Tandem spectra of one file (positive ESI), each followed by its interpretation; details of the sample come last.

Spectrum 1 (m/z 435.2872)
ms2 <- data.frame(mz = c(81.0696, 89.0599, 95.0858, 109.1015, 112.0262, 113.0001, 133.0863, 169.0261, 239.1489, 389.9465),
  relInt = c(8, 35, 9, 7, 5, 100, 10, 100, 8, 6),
  ann = c("C6H9+", NA, "C7H11+", "C8H13+", NA, "CH6O4P+", NA, "C4H10O5P+", NA, NA))
Annotation?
C22H44O6P+; most likely C22H43O6P as [M+H]+. No structure assigned. This scan alone may not settle the call. Estimated probability 0.88. Retention time: 463 s.
Chance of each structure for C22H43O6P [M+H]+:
- 0.12 CCCCCCCCC=CCCCCCCC=COCC(O)COP(=O)(O)OC (in silico)
- 0.88 other

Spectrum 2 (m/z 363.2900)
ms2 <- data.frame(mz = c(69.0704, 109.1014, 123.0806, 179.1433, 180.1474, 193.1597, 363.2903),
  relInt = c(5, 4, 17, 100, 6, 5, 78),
  ann = c("C5H9+", "C8H13+", "C8H11O+", "C12H19O+", NA, "C13H21O+", "precursor"))
Identity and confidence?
[M+H]+ of C23H38O3; a weak lead is methyl 11-(3,4-dimethyl-5-pentylfuran-2-yl)undec-10-enoate, CCCCCc1oc(C=CCCCCCCCCC(=O)OC)c(C)c1C or something close to it. Class: Fatty Acyls. Estimated probability 0.52. Retention time: 470 s.
Chance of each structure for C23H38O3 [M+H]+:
- 0.52 methyl 11-(3,4-dimethyl-5-pentylfuran-2-yl)undec-10-enoate, CCCCCc1oc(C=CCCCCCCCCC(=O)OC)c(C)c1C
- 0.48 other

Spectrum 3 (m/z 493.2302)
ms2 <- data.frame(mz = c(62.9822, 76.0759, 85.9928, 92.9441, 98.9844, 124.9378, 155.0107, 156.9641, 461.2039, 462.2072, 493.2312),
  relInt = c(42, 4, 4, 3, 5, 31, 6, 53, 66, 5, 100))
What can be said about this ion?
Losses from the precursor: CH4O to 461.2039. By mass alone: 76.0759 C3H10NO+. No formula scored well. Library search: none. Retention time: 464 s.

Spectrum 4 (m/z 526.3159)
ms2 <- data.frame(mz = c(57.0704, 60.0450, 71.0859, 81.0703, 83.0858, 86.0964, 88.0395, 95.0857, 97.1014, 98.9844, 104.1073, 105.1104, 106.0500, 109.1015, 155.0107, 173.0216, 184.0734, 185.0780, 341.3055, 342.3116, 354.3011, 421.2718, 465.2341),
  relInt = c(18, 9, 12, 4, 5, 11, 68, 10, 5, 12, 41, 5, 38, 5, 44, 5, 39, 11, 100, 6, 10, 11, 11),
  ann = c("C4H9+", "C2H6NO+", "C5H11+", "C6H9+", "C6H11+", "C5H12N+", "C3H6NO2+", "C7H11+", "C7H13+", "H4O4P+", "C5H14NO+", NA, "C3H8NO3+", "C8H13+", "C3H8O5P+", "C3H10O6P+", "C5H15NO4P+", NA, "C21H41O3+", NA, "C21H40NO3+", "C21H42O6P+", NA))
What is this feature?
A weak lead: LPS 18:0, C24H48NO9P, [M+H]+. Estimated probability 0.92. Retention time: 486 s.

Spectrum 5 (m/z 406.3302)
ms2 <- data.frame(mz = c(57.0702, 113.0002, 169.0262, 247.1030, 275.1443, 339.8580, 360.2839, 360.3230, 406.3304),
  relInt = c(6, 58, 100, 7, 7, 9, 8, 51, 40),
  ann = c("C4H9+", NA, NA, NA, NA, NA, NA, "C22H43NNaO+ (loss of CH2O2)", "precursor"))
What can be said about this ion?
Ion formula probably C23H45NNaO3+. This scan alone may not settle the call. Estimated probability 0.69. Retention time: 490 s.

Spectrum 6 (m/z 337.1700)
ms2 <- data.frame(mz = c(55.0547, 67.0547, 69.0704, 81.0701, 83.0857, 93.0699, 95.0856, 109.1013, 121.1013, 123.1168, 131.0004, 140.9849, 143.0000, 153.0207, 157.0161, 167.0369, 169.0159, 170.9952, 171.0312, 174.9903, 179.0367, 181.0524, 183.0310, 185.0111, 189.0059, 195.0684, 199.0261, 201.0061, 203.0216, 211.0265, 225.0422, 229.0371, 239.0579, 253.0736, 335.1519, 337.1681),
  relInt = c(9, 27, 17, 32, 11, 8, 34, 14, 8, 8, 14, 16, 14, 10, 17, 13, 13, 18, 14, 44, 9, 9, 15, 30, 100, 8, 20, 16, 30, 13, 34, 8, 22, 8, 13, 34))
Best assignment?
By mass alone: 123.1168 C9H15+, 121.1013 C9H13+, 109.1013 C8H13+, 95.0856 C7H11+, 93.0699 C7H9+, 83.0857 C6H11+, 81.0701 C6H9+, 69.0704 C5H9+, 67.0547 C5H7+, 55.0547 C4H7+. No formula scored well. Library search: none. Retention time: 466 s.

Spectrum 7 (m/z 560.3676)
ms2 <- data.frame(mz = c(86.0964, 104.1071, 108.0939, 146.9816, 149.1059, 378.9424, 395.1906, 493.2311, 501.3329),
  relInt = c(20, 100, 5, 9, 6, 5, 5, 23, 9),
  ann = c("C5H12N+", "C5H14NO+", NA, "C2H5NaO4P+", NA, NA, NA, NA, NA))
What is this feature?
C27H56NNaO7P+; most likely C27H56NO7P as [M+Na]+. No structure assigned. Class: Glycerophospholipids. This scan alone may not settle the call. Estimated probability 0.78. Retention time: 465 s.

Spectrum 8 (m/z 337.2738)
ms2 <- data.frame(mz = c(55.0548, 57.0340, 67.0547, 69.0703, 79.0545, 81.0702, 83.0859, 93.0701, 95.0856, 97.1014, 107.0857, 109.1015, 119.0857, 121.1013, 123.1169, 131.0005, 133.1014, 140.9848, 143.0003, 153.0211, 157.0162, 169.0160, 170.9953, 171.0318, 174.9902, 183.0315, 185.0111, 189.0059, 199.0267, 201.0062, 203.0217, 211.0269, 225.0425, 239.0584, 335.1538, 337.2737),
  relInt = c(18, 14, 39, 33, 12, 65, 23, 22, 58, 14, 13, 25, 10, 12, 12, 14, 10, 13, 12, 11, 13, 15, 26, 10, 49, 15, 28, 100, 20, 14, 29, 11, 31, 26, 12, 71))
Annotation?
Composition C21H37O3+; not identified further. Retention time: 468 s.

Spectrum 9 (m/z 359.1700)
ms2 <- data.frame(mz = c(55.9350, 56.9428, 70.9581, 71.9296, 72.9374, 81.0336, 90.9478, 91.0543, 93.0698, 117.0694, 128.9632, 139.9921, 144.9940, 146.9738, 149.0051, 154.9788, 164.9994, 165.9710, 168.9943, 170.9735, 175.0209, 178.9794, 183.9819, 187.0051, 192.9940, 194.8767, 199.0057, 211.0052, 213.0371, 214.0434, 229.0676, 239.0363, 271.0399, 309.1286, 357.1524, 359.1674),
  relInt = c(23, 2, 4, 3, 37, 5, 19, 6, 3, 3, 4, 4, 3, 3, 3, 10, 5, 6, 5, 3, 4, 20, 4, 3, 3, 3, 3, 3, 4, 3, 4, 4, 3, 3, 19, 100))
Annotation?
Likely iron adduct ion: FeC17H35O2S+. Estimated probability 0.81. Retention time: 462 s.

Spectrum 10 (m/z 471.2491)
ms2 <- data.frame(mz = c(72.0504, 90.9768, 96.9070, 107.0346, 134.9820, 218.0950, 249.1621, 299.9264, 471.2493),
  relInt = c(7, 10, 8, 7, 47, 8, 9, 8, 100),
  ann = c(NA, NA, NA, "C3H7O4+", "CH5NaO4P+", "C13H14O3+•", NA, NA, "precursor"))
Which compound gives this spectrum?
[M+Na]+ of C22H41O7P; a weak lead is CCCCCC=CCC=CCCCCCCCC(=O)OCC(O)COP(=O)(O)OC or something close to it. Class: Glycerophospholipids. This scan alone may not settle the call. Estimated probability 0.50. Retention time: 482 s.
Chance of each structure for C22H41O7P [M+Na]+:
- 0.33 CCCCCC=CCC=CCCCCCCCC(=O)OCC(O)COP(=O)(O)OC
- 0.03 CCCCCC=CCC=CCCCCCCCC(=O)OC(CO)COP(=O)(O)OC (in silico)
- 0.64 other

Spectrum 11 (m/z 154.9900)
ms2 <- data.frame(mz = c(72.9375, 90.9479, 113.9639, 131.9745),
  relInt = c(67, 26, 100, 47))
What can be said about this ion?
Reads as inorganic or metal-containing ion. Estimated probability 0.80. Retention time: 484 s.

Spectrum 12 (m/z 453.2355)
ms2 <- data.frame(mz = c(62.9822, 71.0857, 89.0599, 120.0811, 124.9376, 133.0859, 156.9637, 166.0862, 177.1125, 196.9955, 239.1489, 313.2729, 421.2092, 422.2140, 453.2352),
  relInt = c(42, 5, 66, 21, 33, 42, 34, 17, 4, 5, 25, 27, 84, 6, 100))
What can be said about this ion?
Losses from the precursor: CH4O to 421.2092. By mass alone: 133.0859 C6H13O3+, 120.0811 C8H10N+, 89.0599 C4H9O2+, 71.0857 C5H11+. Commonly read as 133.0859 (polyethylene glycol unit), 120.0811 (phenylalanine immonium), 89.0599 (polyethylene glycol unit), though other structures fit. No formula scored well. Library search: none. Retention time: 465 s.

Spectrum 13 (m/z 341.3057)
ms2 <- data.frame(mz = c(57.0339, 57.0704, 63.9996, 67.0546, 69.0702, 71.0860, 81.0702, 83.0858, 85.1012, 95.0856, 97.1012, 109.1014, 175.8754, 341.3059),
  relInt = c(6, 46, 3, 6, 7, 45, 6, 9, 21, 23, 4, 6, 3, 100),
  ann = c("C3H5O+", "C4H9+", NA, "C5H7+", "C5H9+", "C5H11+", "C6H9+", "C6H11+", "C6H13+", "C7H11+", "C7H13+", "C8H13+", NA, "precursor"))
What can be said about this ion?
Likely the lipid MG 18:0 (C21H42O4, [M+H-H2O]+). Estimated probability 0.81. Retention time: 487 s.

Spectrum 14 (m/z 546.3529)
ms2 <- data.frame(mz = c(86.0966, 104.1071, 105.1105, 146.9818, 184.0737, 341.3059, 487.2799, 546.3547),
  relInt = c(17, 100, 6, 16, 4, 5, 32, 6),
  ann = c("C5H12N+", "C5H14NO+", NA, "C2H5NaO4P+", NA, "C21H41O3+", "C23H45NaO7P+ (loss of C3H9N)", "precursor"))
What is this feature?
C26H54NNaO7P+; most likely C26H54NO7P as [M+Na]+. No structure assigned. Class: Glycerophospholipids. Estimated probability 0.99. Retention time: 466 s.

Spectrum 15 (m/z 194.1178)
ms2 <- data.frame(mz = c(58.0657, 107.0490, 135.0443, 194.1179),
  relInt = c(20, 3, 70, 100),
  ann = c("C3H8N+", "C7H7O+ (loss of C4H9NO)", "C8H7O2+ (loss of C3H9N)", "precursor"))
Best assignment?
[M]+ of C11H16NO2; best candidate, uncertain: (4-carboxyphenyl)methyl-trimethylazanium, C[N+](C)(C)Cc1ccc(C(=O)O)cc1. Estimated probability 0.58. Retention time: 487 s.
Chance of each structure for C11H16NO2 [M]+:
- 0.58 (4-carboxyphenyl)methyl-trimethylazanium, C[N+](C)(C)Cc1ccc(C(=O)O)cc1
- 0.06 (3-carboxyphenyl)methyl-trimethylazanium, C[N+](C)(C)Cc1cccc(C(=O)O)c1
- 0.36 other

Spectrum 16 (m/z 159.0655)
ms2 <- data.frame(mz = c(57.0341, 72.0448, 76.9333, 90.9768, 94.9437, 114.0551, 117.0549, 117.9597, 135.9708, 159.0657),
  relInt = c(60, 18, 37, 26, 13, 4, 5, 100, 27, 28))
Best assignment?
Ion formula probably C7H11O4+. Retention time: 476 s.

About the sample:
Species: Mus musculus
Acquired on: Q Exactive
Preparation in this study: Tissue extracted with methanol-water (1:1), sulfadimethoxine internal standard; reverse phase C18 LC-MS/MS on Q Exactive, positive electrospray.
Extract: methanol-water (1:1)
Method: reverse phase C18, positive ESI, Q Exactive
Material: duodenum
Project: ABX 3D Mouse Plates 1-16
Keywords: 3DMouse
Accession: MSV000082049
